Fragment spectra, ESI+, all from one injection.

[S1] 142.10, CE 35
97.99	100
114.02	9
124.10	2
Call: Best ion formula, uncertain: C6H12N3O+. This scan alone may not settle the call. Retention time: 869 s.

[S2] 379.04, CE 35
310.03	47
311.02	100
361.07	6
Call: Reads as inorganic or metal-containing ion. This scan alone may not settle the call. Retention time: 873 s.

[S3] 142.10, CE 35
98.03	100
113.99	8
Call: Best ion formula, uncertain: C6H12N3O+. This scan alone may not settle the call. Retention time: 874 s.

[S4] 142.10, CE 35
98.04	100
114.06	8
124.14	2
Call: Best ion formula, uncertain: C6H12N3O+. This scan alone may not settle the call. Retention time: 876 s.

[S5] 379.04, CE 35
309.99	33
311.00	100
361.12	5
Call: Reads as inorganic or metal-containing ion. This scan alone may not settle the call. Retention time: 876 s.

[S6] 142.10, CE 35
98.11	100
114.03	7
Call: Best ion formula, uncertain: C6H12N3O+. This scan alone may not settle the call. Retention time: 877 s.

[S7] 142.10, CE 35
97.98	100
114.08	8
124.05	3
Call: Best ion formula, uncertain: C6H12N3O+. This scan alone may not settle the call. Retention time: 879 s.

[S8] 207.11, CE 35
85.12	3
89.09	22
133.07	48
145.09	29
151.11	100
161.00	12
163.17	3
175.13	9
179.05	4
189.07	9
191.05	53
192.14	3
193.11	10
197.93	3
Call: Best ion formula, uncertain: C11H15N2O2+. This ion alone may not settle the call. Retention time: 881 s.

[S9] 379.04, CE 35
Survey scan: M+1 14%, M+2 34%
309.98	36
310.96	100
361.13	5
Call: Reads as inorganic or metal-containing ion. This scan alone may not settle the call. Retention time: 881 s.

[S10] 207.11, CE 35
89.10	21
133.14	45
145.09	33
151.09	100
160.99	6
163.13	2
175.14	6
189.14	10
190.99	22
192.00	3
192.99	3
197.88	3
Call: Best ion formula, uncertain: C11H15N2O2+. This ion alone may not settle the call. Retention time: 882 s.

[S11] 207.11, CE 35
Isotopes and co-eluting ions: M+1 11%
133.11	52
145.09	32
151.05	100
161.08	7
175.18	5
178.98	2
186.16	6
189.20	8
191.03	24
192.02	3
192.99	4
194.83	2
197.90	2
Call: Best ion formula, uncertain: C11H15N2O2+. This ion alone may not settle the call. Retention time: 884 s.

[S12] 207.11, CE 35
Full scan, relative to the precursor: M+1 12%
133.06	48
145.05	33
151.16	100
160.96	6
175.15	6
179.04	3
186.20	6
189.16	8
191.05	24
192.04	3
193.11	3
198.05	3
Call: Composition C11H15N2O2+; not identified further. This ion alone may not settle the call. Retention time: 886 s.

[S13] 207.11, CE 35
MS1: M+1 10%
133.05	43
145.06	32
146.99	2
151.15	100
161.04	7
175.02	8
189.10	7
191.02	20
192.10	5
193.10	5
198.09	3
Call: Best ion formula, uncertain: C11H15N2O2+. This ion alone may not settle the call. Retention time: 888 s.

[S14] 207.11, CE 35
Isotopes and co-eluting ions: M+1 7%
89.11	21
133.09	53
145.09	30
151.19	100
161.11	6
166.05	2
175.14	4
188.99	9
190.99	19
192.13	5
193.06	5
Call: Best ion formula, uncertain: C11H15N2O2+. This ion alone may not settle the call. Retention time: 889 s.

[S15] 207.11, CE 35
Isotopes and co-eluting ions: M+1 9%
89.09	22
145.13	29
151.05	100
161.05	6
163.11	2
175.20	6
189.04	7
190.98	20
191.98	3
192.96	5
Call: Best ion formula, uncertain: C11H15N2O2+. This ion alone may not settle the call. Retention time: 891 s.

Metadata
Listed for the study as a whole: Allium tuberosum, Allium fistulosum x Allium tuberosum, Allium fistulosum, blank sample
Mass spectrometer: LTQ-FT (Thermo Fisher Scientific)
Sample: cultivar: Kinumidori; organism: Allium tuberosum; tissue: leaf
Dataset: Comaparaive metabolite analysis of three Allium species
Repository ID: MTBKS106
